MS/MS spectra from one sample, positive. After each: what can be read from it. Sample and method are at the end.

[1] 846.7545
strong (>30%): 547.605 575.613 [C40H79O+]
medium (5-30%): 549.587 573.645 577.601 601.600 603.653 829.819
Assignment: The ion is C53H100NO6+. A better scan would help confirm this. (p = 0.98). Retention 4179 s.

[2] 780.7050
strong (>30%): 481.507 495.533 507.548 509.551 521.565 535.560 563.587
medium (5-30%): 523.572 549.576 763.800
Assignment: The ion is C48H94NO6+. A better scan would help confirm this. Retention 4146 s.

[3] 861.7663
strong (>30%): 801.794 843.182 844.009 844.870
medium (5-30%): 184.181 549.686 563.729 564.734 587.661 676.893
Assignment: Tentative composition C53H101N2O6+. This ion alone may not settle the call. Retention 4183 s.

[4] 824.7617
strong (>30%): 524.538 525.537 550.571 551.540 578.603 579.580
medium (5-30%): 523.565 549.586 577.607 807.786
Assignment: Tentative composition C51H100NO6+. The selected precursor is its M+2 isotope peak. Retention 4222 s.

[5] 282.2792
strong (>30%): 247.243 [C18H31+ (loss of H2O + NH3)] 265.253 [C18H33O+ (loss of NH3)] 282.280 [precursor]
medium (5-30%): 95.085 [C7H11+] 97.101 [C7H13+] 111.117 [C8H15+] 114.091 [C6H12NO+] 128.107 [C7H14NO+] 135.117 [C10H15+] 149.133 [C11H17+]
Assignment: Tentatively the lipid FA 18:1 amide (C18H35NO, [M+H]+). (p = 0.61). Retention 4180 s.

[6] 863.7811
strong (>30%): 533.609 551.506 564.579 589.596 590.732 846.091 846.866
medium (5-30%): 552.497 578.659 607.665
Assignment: Tentative composition C53H103N2O6+. This ion alone may not settle the call. Retention 4223 s.

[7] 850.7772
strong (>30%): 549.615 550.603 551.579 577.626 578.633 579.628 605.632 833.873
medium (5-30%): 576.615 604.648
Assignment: Tentative composition C53H102NO6+. The selected precursor is its M+2 isotope peak. Retention 4222 s.

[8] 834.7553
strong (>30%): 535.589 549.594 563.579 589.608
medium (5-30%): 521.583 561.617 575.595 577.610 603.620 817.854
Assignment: Tentative composition C52H100NO6+. Retention 4199 s.

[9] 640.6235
strong (>30%): 227.150 451.488 [C31H63O+]
medium (5-30%): 213.107 255.241 423.427 437.489 465.500 479.566 622.587 623.548
Assignment: Tentative composition C40H82NO4+. (p = 0.66). Retention 4155 s.

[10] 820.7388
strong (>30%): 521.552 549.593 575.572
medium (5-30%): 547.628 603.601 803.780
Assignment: Tentative composition C51H98NO6+. A better scan would help confirm this. Retention 4172 s.

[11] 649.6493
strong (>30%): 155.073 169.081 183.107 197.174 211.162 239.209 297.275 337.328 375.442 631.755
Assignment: Tentative composition C43H85O3+. This ion alone may not settle the call. Much of the strong signal is not assigned to this ion. Retention 4160 s.

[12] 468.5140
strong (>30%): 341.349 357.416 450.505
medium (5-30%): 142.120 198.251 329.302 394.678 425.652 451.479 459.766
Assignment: The ion is C31H66NO+. A better scan would help confirm this. Much of the strong signal is not assigned to this ion. Retention 4203 s.

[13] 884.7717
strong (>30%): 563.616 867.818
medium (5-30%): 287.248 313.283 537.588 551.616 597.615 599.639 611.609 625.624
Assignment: Tentative composition C56H102NO6+. Retention 4207 s.

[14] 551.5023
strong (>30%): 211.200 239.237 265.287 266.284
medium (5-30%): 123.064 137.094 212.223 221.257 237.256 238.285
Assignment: Tentative composition C35H67O4+. A better scan would help confirm this. Retention 4226 s.

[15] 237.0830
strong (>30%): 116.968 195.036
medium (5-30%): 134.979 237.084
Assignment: Likely calcium adduct ion: CaC8H21O3S+. (p = 0.93). Retention 4163 s.

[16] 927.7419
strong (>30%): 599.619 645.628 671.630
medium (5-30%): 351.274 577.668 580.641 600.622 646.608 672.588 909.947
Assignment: The ion is C59H100NaO6+. A better scan would help confirm this. Retention 4209 s.

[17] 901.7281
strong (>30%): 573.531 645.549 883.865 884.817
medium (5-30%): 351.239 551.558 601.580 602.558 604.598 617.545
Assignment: Tentative composition C57H98NaO6+. A better scan would help confirm this. Retention 4212 s.

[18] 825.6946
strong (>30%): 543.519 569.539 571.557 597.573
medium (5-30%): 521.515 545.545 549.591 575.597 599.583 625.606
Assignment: Tentative composition C51H94NaO6+. A better scan would help confirm this. Retention 4181 s.

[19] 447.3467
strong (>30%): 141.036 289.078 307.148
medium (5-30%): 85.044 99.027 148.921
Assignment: Tentative composition C28H47O4+. A better scan would help confirm this. Much of the strong signal is not assigned to this ion. Retention 4161 s.

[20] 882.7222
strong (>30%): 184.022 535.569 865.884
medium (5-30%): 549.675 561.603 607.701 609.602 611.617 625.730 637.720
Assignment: Tentative composition C50H100NNaO7P+. The selected precursor is its M+2 isotope peak. Retention 4154 s.

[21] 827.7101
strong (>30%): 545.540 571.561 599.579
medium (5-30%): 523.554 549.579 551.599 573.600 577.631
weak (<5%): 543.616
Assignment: The ion is C51H96NaO6+. A better scan would help confirm this. Retention 4227 s.

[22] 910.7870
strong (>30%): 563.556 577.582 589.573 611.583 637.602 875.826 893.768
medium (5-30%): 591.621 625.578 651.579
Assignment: Tentative composition C58H104NO6+. Retention 4213 s.

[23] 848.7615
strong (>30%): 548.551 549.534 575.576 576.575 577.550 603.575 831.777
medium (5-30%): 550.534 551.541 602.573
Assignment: Tentative composition C53H100NO6+. The selected precursor is its M+2 isotope peak. Retention 4186 s.

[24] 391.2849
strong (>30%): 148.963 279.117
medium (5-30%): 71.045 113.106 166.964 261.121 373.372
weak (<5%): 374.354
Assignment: Tentative composition C24H39O4+. A better scan would help confirm this. Much of the strong signal is not assigned to this ion. Retention 4220 s.

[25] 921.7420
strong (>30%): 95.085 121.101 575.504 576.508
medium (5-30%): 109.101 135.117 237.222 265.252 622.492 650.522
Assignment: By mass alone: 135.117 C10H15+, 121.101 C9H13+, 109.101 C8H13+, 95.085 C7H11+. No confident formula. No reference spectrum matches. Retention 4158 s.

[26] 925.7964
strong (>30%): 578.601 579.585 [C37H75N2O2+] 580.564 908.828
medium (5-30%): 577.617 625.592 [C43H77O2+] 626.571 [C38H76NO5+] 651.638 652.578 907.859
Assignment: Tentative composition C58H105N2O6+. This ion alone may not settle the call. (p = 0.75). Retention 4210 s.

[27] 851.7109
strong (>30%): 569.492 571.523 595.517 597.523 [C38H70NaO3+] 623.572
medium (5-30%): 547.500 549.579 575.546 599.568 792.721
Assignment: C53H96NaO6+; most likely C53H96O6 as [M+Na]+. No structure assigned. Likely class: Glycerolipids. A better scan would help confirm this. (p = 0.80). Retention 4192 s.

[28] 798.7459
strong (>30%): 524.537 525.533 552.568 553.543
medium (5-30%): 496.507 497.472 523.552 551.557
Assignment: Tentative composition C49H98NO6+. The selected precursor is its M+2 isotope peak. Retention 4223 s.

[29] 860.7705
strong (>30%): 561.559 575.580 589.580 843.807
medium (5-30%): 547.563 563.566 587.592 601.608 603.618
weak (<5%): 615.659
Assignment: Tentative composition C54H102NO6+. A better scan would help confirm this. Retention 4209 s.

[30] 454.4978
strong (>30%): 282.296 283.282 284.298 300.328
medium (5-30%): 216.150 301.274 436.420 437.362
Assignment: The ion is C30H64NO+. A better scan would help confirm this. Much of the strong signal is not assigned to this ion. Retention 4140 s.

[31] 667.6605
strong (>30%): 649.651 [C43H85O3+ (loss of H2O)]
medium (5-30%): 313.332 543.540 544.595 603.634 607.500 609.629 611.503 621.645 650.719
Assignment: Tentative composition C43H87O4+. (p = 0.76). Retention 4163 s.

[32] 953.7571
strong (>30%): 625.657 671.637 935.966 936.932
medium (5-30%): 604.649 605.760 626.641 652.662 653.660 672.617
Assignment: The ion is C61H102NaO6+. A better scan would help confirm this. Retention 4219 s.

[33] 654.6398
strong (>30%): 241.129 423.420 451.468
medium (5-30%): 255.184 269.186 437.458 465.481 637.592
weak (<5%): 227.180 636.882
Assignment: Tentative composition C41H84NO4+. Retention 4182 s.

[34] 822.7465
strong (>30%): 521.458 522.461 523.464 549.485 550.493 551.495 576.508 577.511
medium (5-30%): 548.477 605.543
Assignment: Tentative composition C51H98NO6+. The selected precursor is its M+2 isotope peak. Retention 4175 s.

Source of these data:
Sample origin: Homo sapiens
Instrument: LTQ Orbitrap Velos
Preparation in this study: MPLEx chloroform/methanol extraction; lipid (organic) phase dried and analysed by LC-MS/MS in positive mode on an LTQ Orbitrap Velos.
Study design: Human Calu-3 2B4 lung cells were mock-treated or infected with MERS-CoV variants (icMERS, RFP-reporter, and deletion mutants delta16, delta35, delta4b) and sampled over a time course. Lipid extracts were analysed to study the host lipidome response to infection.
Treatment: mock infection
Method: lipidomics, positive mode
Time: 12 hours
Material: Calu-3 2B4 cells
Study: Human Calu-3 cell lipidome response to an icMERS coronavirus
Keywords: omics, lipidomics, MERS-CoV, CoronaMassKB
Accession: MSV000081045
